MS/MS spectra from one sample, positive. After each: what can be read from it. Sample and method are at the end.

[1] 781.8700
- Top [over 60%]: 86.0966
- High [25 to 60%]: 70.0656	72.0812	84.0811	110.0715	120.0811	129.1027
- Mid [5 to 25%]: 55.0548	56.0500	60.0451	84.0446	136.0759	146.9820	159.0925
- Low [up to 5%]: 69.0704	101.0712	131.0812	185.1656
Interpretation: Low-mass fragments fit 136.0759 C8H10NO+, 129.1027 C6H13N2O+, 120.0811 C8H10N+, 110.0715 C5H8N3+, 86.0966 C5H12N+, 84.0811 C5H10N+, 84.0446 C4H6NO+, 72.0812 C4H10N+, 70.0656 C4H8N+, 56.0500 C3H6N+, 55.0548 C4H7+. Formula: undetermined. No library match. Elutes at 424 s.

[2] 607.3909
- Top [over 60%]: 439.2012	495.2665 [C30H40O4P+]
- High [25 to 60%]: 57.0704 [C4H9+]	327.0769	383.1409 [C22H24O4P+]
- Mid [5 to 25%]: 57.8899	61.9188	94.9971	102.0002	139.8657	155.0581	366.6665	440.2090	496.2668	512.5704
Interpretation: C38H56O4P+; most likely C38H55O4P as [M+H]+. No structure assigned. This scan alone may not settle the call. (p = 0.82). Elutes at 628 s.
Chance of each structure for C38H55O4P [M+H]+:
  CC(C)(C)c1ccc(OP(=O)(Oc2ccc(C(C)(C)C)cc2C(C)(C)C)Oc2ccc(C(C)(C)C)cc2C(C)(C)C)cc1 (in silico): 13%
  (2-tert-butylphenyl) bis(2,4-ditert-butylphenyl) phosphate, CC(C)(C)c1ccc(OP(=O)(Oc2ccccc2C(C)(C)C)Oc2ccc(C(C)(C)C)cc2C(C)(C)C)c(C(C)(C)C)c1: 3%
  none of these: 84%

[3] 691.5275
- Top [over 60%]: 691.5287 [C38H76O8P+ (precursor)]
- Mid [5 to 25%]: 95.0852 [C7H11+]	103.8466	341.3062 [C21H41O3+]	351.2307 [C17H36O5P+]	407.2567 [C20H40O6P+]
- Low [up to 5%]: 57.0704 [C4H9+]	90.0248	93.0701 [C7H9+]	96.0079	226.1841	332.9449	411.0191	573.8624
Interpretation: Likely the lipid PA 35:0 (C38H75O8P, [M+H]+). (p = 0.80). Elutes at 650 s.

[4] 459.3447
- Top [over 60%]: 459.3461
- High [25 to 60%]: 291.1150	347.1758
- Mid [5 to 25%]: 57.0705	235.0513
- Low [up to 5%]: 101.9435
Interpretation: Best ion formula, uncertain: C27H48NaO4+. This ion alone may not settle the call. Elutes at 545 s.

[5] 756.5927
- Top [over 60%]: 146.9818	367.3207 [C23H43O3+]
- High [25 to 60%]: 81.0701 [C6H9+]	86.0966 [C5H12N+]
- Mid [5 to 25%]: 57.0704 [C4H9+]	67.0547 [C5H7+]	69.0702 [C5H9+]	83.0857 [C6H11+]	95.0857 [C7H11+]	97.1013 [C7H13+]	107.0855 [C8H11+]	109.1013 [C8H13+]	123.1168 [C9H15+]	292.2987	365.3041 [C23H41O3+]	368.3239	390.2771 [C20H41NO4P+]
- Low [up to 5%]: 685.2747
Interpretation: Composition C43H83NO7P+; not identified further. Class: Glycerophospholipids. This scan alone may not settle the call. (p = 0.92). Elutes at 706 s.

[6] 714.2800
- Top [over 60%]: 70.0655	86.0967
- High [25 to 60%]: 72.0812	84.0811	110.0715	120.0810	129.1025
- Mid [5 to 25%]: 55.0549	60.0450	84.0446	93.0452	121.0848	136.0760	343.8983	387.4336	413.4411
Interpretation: Low-mass fragments fit 136.0760 C8H10NO+, 129.1025 C6H13N2O+, 120.0810 C8H10N+, 110.0715 C5H8N3+, 93.0452 C5H5N2+, 86.0967 C5H12N+, 84.0811 C5H10N+, 84.0446 C4H6NO+, 72.0812 C4H10N+, 70.0655 C4H8N+, 60.0450 C2H6NO+. Formula: undetermined. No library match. Elutes at 427 s.

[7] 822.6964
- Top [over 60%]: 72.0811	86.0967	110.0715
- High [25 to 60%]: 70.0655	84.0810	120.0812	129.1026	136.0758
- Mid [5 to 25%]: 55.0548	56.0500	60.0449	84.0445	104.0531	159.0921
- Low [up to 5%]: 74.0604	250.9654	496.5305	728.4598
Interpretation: Low-mass fragments fit 159.0921 C10H11N2+, 136.0758 C8H10NO+, 129.1026 C6H13N2O+, 120.0812 C8H10N+, 110.0715 C5H8N3+, 86.0967 C5H12N+, 84.0810 C5H10N+, 84.0445 C4H6NO+, 72.0811 C4H10N+, 70.0655 C4H8N+, 60.0449 C2H6NO+, 56.0500 C3H6N+, 55.0548 C4H7+. Formula: undetermined. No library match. Elutes at 422 s.

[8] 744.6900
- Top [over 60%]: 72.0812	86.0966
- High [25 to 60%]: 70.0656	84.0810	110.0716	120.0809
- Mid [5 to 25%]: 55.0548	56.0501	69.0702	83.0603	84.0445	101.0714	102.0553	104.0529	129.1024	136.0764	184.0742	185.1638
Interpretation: Low-mass fragments fit 136.0764 C8H10NO+, 129.1024 C6H13N2O+, 120.0809 C8H10N+, 110.0716 C5H8N3+, 102.0553 C4H8NO2+, 101.0714 C4H9N2O+, 86.0966 C5H12N+, 84.0810 C5H10N+, 84.0445 C4H6NO+, 83.0603 C4H7N2+, 72.0812 C4H10N+, 70.0656 C4H8N+, 69.0702 C5H9+, 56.0501 C3H6N+, 55.0548 C4H7+. Formula: undetermined. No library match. Elutes at 430 s.

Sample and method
Organism or sample type: Mus musculus
Instrument: Q Exactive
Preparation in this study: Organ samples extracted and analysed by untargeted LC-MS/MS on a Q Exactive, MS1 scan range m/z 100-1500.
Material: lung
Sex: female
Data set: ABX 3D Mouse Plates 22-28
Keywords: 3DMouse
Accession: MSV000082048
